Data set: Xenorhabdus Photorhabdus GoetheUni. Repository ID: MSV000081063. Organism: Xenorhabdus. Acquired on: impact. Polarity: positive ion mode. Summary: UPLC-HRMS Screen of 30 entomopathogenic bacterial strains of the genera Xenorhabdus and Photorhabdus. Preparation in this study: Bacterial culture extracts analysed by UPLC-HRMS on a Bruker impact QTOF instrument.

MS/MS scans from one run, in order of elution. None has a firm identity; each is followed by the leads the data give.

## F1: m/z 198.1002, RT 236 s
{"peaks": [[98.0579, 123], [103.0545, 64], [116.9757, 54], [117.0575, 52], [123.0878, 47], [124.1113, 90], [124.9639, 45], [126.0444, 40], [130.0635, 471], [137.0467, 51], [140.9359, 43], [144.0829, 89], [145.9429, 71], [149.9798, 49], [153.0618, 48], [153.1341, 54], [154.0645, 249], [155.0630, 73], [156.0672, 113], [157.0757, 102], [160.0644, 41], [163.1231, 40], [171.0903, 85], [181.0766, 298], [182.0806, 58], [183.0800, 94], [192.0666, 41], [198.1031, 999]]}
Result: Fragments with one fitting formula: 171.0903 C11H11N2+, 130.0635 C9H8N+, 124.1113 C8H14N+. Possible markers: 130.0635 (indole methylene). No confident formula. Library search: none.

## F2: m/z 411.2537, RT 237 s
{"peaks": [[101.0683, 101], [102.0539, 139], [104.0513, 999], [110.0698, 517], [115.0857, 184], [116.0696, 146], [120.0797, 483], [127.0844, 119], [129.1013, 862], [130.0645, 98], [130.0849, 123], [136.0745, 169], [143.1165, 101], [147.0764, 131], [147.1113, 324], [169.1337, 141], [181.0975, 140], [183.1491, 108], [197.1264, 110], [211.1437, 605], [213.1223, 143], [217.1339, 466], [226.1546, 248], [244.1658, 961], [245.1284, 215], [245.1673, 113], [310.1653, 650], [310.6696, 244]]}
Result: Fragments with one fitting formula: 147.1113 C6H15N2O2+, 129.1013 C6H13N2O+, 120.0797 C8H10N+, 115.0857 C5H11N2O+, 110.0698 C5H8N3+. Possible markers: 120.0797 (phenylalanine immonium), 110.0698 (histidine immonium). No confident formula. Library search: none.

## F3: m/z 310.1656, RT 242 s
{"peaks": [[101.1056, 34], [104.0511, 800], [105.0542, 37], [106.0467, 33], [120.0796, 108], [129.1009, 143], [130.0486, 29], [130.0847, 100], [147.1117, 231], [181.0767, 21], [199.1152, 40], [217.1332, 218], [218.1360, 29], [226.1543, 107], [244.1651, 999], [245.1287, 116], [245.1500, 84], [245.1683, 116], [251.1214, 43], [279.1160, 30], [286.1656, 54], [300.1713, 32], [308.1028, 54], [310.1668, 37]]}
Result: Fragments with one fitting formula: 129.1009 C6H13N2O+, 120.0796 C8H10N+. No confident formula. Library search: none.

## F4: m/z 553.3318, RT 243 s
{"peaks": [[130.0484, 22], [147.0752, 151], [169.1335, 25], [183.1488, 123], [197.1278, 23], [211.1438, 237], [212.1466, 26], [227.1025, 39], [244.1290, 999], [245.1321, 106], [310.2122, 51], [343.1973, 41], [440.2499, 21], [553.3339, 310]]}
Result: [M+H]+ of C26H44N6O7; a weak lead is CC(C)CC(N)C(=O)N1CCCC1C(=O)NC(C(=O)N1CCCC1C(=O)NC(CCC(N)=O)C(=O)O)C(C)C or something close to it.
Ranked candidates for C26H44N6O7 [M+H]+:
CC(C)CC(N)C(=O)N1CCCC1C(=O)NC(C(=O)N1CCCC1C(=O)NC(CCC(N)=O)C(=O)O)C(C)C (0.54)
CCC(C)C(N)C(=O)N1CCCC1C(=O)NC(C(=O)N1CCCC1C(=O)NC(CCC(N)=O)C(=O)O)C(C)C (in silico) (0.07)
other (0.39)

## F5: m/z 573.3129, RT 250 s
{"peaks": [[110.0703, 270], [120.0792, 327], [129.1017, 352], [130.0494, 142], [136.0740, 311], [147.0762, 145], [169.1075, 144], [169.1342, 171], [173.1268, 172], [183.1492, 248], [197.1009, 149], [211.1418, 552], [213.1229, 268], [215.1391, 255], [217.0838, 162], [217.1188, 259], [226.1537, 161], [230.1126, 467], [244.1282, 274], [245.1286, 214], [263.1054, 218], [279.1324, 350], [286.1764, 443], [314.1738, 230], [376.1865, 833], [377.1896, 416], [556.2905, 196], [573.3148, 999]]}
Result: Fragments with one fitting formula: 173.1268 C8H17N2O2+, 130.0494 C5H8NO3+, 129.1017 C6H13N2O+, 120.0792 C8H10N+, 110.0703 C5H8N3+. Possible markers: 120.0792 (phenylalanine immonium), 110.0703 (histidine immonium). No confident formula. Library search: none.

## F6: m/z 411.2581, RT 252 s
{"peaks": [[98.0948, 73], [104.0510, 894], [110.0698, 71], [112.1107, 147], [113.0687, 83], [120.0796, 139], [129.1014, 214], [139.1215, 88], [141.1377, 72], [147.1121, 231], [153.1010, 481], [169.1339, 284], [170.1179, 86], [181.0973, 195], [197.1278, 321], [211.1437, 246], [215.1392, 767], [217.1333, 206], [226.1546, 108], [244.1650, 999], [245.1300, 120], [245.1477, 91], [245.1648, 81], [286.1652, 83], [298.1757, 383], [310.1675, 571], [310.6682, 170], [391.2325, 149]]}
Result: Ion C20H35N4O5+, likely [M+H]+ of C20H34N4O5; structure open. This scan alone may not settle the call.

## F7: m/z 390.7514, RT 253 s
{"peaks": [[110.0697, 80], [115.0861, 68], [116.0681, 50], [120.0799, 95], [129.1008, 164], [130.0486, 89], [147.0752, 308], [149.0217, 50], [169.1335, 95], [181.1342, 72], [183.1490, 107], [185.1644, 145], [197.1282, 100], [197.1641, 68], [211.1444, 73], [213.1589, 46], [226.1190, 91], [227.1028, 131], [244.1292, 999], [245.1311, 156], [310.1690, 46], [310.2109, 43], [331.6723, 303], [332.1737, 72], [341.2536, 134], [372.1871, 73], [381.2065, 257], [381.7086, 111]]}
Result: Fragments with one fitting formula: 147.0752 C5H11N2O3+, 130.0486 C5H8NO3+, 129.1008 C6H13N2O+, 120.0799 C8H10N+, 115.0861 C5H11N2O+. No confident formula. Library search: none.

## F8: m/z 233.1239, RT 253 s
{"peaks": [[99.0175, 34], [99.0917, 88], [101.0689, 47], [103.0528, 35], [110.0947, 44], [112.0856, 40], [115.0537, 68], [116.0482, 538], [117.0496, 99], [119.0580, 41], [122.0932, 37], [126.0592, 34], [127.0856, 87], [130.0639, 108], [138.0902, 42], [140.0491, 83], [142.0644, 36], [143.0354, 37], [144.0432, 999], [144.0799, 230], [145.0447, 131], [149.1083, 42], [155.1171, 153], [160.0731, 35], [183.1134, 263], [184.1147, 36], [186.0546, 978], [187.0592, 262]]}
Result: Best ion formula, uncertain: C11H18N2NaO2+. This ion alone may not settle the call.

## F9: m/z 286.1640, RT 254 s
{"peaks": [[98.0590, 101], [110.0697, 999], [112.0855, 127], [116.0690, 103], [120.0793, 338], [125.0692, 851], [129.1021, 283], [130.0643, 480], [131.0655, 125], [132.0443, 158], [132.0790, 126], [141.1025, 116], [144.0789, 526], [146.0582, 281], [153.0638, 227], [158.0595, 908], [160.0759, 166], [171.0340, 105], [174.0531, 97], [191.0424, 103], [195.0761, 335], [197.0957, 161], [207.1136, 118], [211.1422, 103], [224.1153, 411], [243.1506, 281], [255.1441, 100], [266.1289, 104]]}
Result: Ion C15H20N5O+, likely [M+H]+ of C15H19N5O; structure open. This scan alone may not settle the call.

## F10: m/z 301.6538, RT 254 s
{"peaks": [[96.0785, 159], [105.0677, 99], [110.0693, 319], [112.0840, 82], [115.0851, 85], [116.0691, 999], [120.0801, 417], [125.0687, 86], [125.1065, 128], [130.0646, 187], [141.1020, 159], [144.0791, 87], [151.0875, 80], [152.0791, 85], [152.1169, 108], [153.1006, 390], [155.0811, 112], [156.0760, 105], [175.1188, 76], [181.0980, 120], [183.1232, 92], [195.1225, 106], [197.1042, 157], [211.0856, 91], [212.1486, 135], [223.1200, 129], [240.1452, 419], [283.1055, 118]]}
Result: No confident formula. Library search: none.

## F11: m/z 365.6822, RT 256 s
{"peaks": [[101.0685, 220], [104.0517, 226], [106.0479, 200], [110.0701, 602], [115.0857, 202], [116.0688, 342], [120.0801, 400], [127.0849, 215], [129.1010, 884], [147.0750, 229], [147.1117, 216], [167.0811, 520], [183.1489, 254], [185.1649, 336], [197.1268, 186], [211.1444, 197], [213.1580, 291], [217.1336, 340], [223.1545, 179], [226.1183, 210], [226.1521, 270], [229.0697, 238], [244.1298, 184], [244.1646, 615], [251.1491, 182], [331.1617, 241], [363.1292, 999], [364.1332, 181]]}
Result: Fragments with one fitting formula: 147.1117 C6H15N2O2+, 147.0750 C5H11N2O3+, 129.1010 C6H13N2O+, 120.0801 C8H10N+, 110.0701 C5H8N3+. Possible markers: 120.0801 (phenylalanine immonium), 110.0701 (histidine immonium). No confident formula. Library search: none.

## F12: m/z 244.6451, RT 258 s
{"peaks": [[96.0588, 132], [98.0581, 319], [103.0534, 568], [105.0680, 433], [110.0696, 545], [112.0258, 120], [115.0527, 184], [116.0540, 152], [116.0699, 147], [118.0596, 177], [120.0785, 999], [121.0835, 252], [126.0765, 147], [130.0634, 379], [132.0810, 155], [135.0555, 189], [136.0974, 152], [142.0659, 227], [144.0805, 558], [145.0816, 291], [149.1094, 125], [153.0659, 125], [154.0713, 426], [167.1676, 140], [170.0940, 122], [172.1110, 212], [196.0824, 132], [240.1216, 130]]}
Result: No confident formula. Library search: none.

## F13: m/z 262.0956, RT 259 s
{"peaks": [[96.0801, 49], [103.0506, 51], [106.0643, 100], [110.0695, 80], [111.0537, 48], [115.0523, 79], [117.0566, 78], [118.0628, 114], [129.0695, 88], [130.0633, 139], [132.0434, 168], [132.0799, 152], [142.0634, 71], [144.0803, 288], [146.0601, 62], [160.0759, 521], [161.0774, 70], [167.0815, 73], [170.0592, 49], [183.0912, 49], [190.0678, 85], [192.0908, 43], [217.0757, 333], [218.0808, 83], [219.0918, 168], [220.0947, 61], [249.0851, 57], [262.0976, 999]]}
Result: Fragments with one fitting formula: 142.0634 C10H8N+, 132.0799 C9H10N+, 106.0643 C7H8N+, 96.0801 C6H10N+. No confident formula. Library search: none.

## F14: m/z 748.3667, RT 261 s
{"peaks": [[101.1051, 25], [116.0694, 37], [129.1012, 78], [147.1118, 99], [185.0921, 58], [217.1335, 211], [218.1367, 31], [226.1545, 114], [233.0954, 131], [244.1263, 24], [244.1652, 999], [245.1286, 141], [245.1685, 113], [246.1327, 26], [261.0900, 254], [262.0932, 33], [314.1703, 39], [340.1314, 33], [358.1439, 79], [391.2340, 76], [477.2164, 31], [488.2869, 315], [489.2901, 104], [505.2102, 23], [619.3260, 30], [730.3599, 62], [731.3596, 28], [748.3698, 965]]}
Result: Fragments with one fitting formula: 147.1118 C6H15N2O2+, 129.1012 C6H13N2O+. No confident formula. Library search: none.

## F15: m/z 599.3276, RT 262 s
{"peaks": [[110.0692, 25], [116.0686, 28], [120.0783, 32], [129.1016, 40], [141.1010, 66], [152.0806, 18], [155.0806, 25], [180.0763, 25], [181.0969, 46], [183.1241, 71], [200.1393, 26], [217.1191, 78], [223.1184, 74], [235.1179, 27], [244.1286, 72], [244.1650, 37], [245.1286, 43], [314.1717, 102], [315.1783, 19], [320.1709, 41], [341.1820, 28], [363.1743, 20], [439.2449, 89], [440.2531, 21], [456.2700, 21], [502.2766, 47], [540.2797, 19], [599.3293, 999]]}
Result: Fragments with one fitting formula: 155.0806 C7H11N2O2+, 152.0806 C7H10N3O+, 141.1010 C7H13N2O+, 129.1016 C6H13N2O+. No confident formula. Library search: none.

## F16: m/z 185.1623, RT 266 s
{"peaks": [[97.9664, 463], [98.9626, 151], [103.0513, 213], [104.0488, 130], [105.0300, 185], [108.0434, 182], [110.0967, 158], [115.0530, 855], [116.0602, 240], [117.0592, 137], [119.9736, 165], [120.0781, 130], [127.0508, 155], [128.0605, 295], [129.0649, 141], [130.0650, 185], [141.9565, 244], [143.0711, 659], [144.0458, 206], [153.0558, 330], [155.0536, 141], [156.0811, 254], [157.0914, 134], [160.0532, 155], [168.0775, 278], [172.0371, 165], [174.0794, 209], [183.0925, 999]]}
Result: No confident formula. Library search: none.

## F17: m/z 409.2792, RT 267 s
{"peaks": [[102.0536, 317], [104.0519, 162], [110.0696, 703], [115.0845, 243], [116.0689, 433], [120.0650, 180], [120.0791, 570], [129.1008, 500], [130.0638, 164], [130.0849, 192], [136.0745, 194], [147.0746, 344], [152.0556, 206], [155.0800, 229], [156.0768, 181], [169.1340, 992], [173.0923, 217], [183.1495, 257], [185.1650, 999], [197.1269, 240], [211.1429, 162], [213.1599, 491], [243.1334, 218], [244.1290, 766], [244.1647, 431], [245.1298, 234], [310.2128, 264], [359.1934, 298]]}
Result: Fragments with one fitting formula: 155.0800 C7H11N2O2+, 147.0746 C5H11N2O3+, 136.0745 C8H10NO+, 120.0791 C8H10N+, 102.0536 C4H8NO2+. Possible markers: 136.0745 (tyrosine immonium), 120.0791 (phenylalanine immonium). No confident formula. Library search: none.

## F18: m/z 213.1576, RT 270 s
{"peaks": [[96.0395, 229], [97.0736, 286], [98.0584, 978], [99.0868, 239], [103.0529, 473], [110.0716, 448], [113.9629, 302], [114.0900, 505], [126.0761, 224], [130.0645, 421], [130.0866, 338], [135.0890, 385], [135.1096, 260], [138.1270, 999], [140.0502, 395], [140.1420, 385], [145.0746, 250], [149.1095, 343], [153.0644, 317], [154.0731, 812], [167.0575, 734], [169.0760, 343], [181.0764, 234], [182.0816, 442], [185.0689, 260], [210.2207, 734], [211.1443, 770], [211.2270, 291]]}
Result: Mass differences fit C6H6 to 135.1096. Fragments with one fitting formula: 140.1420 C9H18N+, 138.1270 C9H16N+, 114.0900 C6H12NO+. No confident formula. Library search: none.

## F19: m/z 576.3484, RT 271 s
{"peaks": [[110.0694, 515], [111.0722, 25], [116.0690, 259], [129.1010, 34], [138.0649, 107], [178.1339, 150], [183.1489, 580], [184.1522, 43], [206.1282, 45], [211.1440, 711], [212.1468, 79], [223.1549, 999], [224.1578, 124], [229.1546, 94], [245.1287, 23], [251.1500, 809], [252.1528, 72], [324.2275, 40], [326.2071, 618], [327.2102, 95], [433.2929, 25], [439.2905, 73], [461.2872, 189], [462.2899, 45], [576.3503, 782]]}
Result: Fragments with one fitting formula: 138.0649 C6H8N3O+, 116.0690 C5H10NO2+. No confident formula. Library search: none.
